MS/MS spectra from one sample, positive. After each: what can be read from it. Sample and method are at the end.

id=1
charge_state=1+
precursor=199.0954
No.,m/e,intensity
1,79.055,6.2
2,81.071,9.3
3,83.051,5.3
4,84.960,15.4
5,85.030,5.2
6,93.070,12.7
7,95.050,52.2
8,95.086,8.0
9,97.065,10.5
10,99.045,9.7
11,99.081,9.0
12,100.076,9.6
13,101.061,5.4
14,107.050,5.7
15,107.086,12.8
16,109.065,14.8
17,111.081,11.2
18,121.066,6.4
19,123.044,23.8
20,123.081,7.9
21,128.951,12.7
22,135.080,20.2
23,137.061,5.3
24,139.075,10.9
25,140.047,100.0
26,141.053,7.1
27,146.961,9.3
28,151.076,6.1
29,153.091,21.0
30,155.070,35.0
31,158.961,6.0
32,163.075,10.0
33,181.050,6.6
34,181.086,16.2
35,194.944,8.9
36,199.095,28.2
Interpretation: C10H15O4+; most likely C10H14O4 as [M+H]+. No structure assigned. This scan alone may not settle the call. Confidence 0.81. Retention 68 s.
Annotated peaks: 199.095 precursor; 181.086 C10H13O3+ (loss of H2O); 163.075 C10H11O2+ (loss of 2 H2O); 155.070 C8H11O3+ (loss of C2H4O); 153.091 C9H13O2+ (loss of CH2O2); 151.076 C9H11O2+ (loss of CH4O2); 140.047 C7H8O3+•; 139.075 C8H11O2+ (loss of C2H4O2); 123.044 C7H7O2+ (loss of C3H8O2); 111.081 C7H11O+ (loss of C3H4O3); 109.065 C7H9O+ (loss of C3H6O3); 107.086 C8H11+ (loss of C2H4O4); 99.081 C6H11O+; 99.045 C5H7O2+; 97.065 C6H9O+; 95.086 C7H11+; 95.050 C6H7O+; 93.070 C7H9+; 81.071 C6H9+; 79.055 C6H7+

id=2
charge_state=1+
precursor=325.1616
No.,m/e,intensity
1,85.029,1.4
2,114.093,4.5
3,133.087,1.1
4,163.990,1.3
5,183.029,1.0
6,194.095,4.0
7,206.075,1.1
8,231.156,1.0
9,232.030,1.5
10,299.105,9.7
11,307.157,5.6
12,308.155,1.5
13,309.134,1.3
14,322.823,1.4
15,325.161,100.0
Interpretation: Tentative composition C15H26NaO6+. This spectrum alone may not be enough to confirm it. Retention 69 s.

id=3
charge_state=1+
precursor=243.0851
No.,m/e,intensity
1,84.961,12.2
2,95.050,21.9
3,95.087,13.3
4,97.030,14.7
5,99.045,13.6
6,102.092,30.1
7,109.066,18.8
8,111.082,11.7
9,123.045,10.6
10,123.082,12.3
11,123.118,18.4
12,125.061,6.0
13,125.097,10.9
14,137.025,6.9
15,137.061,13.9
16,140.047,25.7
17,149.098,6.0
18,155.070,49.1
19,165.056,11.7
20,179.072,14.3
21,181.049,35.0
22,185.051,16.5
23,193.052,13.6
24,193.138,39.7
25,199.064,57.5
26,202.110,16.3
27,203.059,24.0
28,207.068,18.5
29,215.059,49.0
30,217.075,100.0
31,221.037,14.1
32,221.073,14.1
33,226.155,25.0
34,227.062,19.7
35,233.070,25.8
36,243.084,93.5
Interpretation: Small ions: 95.050 C6H7O+. Retention 67 s.

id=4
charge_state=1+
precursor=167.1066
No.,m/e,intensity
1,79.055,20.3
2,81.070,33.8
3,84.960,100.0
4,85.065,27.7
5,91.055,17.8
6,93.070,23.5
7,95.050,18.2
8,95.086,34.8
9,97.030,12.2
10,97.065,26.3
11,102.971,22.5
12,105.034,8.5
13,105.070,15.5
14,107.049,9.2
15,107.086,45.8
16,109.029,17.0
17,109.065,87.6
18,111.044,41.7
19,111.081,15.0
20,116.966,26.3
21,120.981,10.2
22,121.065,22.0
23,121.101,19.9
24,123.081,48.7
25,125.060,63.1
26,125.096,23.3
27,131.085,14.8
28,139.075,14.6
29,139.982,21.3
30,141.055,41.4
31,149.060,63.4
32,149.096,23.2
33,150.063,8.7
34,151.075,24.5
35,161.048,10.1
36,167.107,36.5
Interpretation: C10H15O2+; most likely C10H14O2 as [M+H]+. No structure assigned. Confidence 0.91. Retention 67 s.
Annotated peaks: 167.107 precursor; 151.075 C9H11O2+ (loss of CH4); 149.096 C10H13O+ (loss of H2O); 139.075 C8H11O2+ (loss of C2H4); 131.085 C10H11+ (loss of 2 H2O); 125.060 C7H9O2+ (loss of C3H6); 121.101 C9H13+ (loss of CH2O2); 121.065 C8H9O+ (loss of C2H6O); 111.081 C7H11O+ (loss of C3H4O); 111.044 C6H7O2+ (loss of C4H8); 109.065 C7H9O+ (loss of C3H6O); 109.029 C6H5O2+ (loss of C4H10); 107.086 C8H11+ (loss of C2H4O2); 107.049 C7H7O+ (loss of C3H8O); 105.070 C8H9+ (loss of C2H6O2); 105.034 C7H5O+ (loss of C3H10O); 97.065 C6H9O+ (loss of C4H6O); 95.086 C7H11+ (loss of C3H4O2); 95.050 C6H7O+ (loss of C4H8O); 93.070 C7H9+ (loss of C3H6O2); 91.055 C7H7+ (loss of C3H8O2); 85.065 C5H9O+ (loss of C5H6O); 81.070 C6H9+ (loss of C4H6O2); 79.055 C6H7+ (loss of C4H8O2)

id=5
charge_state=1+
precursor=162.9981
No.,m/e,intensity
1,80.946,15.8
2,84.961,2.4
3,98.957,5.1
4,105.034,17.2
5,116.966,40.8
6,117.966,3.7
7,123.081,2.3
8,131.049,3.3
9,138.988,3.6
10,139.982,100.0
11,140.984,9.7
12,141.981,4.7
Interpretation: Likely inorganic or metal-containing ion. Confidence 0.80. Retention 72 s.

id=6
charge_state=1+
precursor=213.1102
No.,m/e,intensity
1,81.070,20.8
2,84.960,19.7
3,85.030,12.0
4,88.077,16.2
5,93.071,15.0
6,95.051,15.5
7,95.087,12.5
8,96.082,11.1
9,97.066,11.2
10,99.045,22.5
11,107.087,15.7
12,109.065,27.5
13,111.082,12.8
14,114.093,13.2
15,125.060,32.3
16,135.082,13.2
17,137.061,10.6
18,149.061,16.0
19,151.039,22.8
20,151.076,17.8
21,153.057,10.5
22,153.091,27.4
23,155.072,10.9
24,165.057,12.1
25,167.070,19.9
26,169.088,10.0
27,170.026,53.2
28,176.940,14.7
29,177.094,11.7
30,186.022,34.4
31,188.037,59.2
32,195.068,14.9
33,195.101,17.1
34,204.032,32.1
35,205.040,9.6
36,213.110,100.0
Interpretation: Tentative composition C9H18NaO4+. Some main peaks are unassigned, so the spectrum may be mixed. Retention 68 s.

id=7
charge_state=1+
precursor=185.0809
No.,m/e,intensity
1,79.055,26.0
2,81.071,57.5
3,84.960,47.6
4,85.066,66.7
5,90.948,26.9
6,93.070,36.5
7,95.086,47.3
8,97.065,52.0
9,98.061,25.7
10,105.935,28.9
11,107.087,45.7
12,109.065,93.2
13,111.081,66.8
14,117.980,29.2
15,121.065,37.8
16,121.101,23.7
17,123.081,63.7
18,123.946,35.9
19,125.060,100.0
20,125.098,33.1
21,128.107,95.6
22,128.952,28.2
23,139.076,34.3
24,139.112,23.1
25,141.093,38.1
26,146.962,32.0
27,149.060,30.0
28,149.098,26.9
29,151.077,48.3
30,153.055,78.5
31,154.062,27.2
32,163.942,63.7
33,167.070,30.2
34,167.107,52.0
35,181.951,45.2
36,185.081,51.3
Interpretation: The ion is C9H13O4+. Retention 72 s.

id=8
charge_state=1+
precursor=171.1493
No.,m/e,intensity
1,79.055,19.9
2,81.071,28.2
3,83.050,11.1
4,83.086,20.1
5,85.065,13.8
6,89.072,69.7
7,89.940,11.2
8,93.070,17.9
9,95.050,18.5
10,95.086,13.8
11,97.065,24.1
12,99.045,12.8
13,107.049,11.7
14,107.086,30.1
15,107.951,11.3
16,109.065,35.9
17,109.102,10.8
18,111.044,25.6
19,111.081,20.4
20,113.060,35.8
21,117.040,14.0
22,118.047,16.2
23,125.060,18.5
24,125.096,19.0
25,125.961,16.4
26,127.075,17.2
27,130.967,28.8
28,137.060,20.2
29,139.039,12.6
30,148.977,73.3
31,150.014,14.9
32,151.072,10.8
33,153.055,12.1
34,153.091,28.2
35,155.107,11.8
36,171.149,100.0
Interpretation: Tentative composition C9H19N2O+. This ion alone may not settle the call. Some main peaks are unassigned, so the spectrum may be mixed. Retention 69 s.

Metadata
Organism or sample type: Homo sapiens
Acquired on: Q Exactive
Preparation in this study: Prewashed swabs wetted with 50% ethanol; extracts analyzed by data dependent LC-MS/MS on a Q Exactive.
Material: skin and surface swab
Extract: 50% ethanol swab
Title: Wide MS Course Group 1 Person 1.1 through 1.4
